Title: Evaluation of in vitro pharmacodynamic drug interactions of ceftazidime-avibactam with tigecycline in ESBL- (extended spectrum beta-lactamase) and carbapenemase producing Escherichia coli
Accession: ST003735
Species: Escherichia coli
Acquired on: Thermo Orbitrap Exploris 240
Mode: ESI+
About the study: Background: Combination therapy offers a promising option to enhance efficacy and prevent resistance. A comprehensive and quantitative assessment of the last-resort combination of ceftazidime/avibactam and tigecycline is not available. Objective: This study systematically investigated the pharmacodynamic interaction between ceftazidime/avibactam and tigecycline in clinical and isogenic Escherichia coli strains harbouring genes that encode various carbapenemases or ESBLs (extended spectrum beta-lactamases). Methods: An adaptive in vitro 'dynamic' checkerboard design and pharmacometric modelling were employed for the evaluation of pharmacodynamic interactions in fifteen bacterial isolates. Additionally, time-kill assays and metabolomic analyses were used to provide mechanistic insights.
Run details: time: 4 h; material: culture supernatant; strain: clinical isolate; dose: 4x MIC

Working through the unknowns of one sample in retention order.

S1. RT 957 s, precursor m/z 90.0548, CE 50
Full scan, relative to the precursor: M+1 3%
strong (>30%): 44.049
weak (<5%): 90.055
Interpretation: Tentatively Alanine, CC(N)C(=O)O (C3H7NO2, [M+H]+).
Candidates for C3H7NO2 [M+H]+, with the chance of each: Alanine, CC(N)C(=O)O 0.51 | Sarcosine, CNCC(=O)O 0.13 | other 0.36
Peak formulas, by exact mass: 44.049 = C2H6N+ | 90.055 = C3H8NO2+ precursor

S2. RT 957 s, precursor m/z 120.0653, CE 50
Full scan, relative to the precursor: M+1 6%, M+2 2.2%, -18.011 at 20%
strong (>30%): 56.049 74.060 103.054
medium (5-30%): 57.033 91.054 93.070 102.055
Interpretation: Composition C4H10NO3+; not identified further. Likely class: Carboxylic acids and derivatives.
Peak formulas, by exact mass: 56.049 = C3H6N+ | 57.033 = C3H5O+ | 74.060 = C3H8NO+ | 102.055 = C4H8NO2+

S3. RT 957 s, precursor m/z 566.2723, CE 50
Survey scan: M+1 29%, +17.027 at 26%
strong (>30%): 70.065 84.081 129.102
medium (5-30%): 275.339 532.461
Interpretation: Small ions: 129.102 C6H13N2O+, 84.081 C5H10N+, 70.065 C4H8N+.

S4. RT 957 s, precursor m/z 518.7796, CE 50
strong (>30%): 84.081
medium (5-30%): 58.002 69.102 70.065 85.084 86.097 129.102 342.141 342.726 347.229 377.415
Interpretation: Small ions: 129.102 C6H13N2O+, 86.097 C5H12N+, 84.081 C5H10N+, 70.065 C4H8N+.

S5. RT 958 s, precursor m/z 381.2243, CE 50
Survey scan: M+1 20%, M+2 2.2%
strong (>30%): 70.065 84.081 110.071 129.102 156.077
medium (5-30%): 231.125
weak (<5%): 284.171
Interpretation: [M+H]+ of C17H28N6O4; a weak lead is NCCCCC(NC(=O)C1CCCN1)C(=O)NC(Cc1cnc[nH]1)C(=O)O or something close to it. Likely class: Polypeptides.
Candidates for C17H28N6O4 [M+H]+, with the chance of each: NCCCCC(NC(=O)C1CCCN1)C(=O)NC(Cc1cnc[nH]1)C(=O)O 0.67 | other 0.33
Peak formulas, by exact mass: 70.065 = C4H8N+ | 84.081 = C5H10N+ | 110.071 = C5H8N3+ | 129.102 = C6H13N2O+ | 156.077 = C6H10N3O2+ | 231.125 = C14H17NO2+• | 284.171 = C12H22N5O3+

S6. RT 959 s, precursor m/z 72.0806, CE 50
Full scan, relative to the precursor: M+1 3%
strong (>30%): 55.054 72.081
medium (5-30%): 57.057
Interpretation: Composition C4H10N+; not identified further. May be an in-source fragment.
Peak formulas, by exact mass: 55.054 = C4H7+ | 72.081 = C4H10N+ precursor

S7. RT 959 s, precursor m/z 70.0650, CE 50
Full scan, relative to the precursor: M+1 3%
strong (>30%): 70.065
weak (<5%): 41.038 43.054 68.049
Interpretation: Composition C4H8N+; not identified further.
Peak formulas, by exact mass: 41.038 = C3H5+ | 43.054 = C3H7+ | 70.065 = C4H8N+ precursor

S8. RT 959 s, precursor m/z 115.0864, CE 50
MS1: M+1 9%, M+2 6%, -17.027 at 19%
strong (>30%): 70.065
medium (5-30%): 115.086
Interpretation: Composition C5H11N2O+; not identified further. Likely class: Carboxylic acids and derivatives.
Candidates, with the chance of each: 3-aminopiperidin-2-one, NC1CCCNC1=O as [M+H]+ 0.27 | Ornithine, NCCCC(N)C(=O)O as [M+H-H2O]+ 0.27 | prolinamide, NC(=O)C1CCCN1 as [M+H]+ 0.07 | other 0.39
Peak formulas, by exact mass: 70.065 = C4H8N+ | 115.086 = C5H11N2O+ precursor
